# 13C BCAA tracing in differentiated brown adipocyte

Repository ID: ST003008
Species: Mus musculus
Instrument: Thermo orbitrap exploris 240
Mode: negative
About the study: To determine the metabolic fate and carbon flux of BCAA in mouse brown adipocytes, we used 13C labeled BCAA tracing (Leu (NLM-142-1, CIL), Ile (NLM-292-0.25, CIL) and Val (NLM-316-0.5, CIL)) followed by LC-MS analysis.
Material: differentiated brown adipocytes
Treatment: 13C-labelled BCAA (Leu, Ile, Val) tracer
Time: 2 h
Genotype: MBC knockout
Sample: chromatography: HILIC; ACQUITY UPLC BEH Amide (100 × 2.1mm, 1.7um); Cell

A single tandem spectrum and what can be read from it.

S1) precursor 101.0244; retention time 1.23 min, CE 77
strong (>30%): 101.024 [C4H5O3- (precursor)]
medium (5-30%): 41.999 44.014 55.019 [C3H3O- (loss of CH2O2)] 57.035 [C3H5O- (loss of CO2)] 66.075 71.014 [C3H3O2- (loss of CH2O)] 83.014 [C4H3O2- (loss of H2O)] 99.009
Assignment: Ion formula C4H5O3-; adduct and structure open.
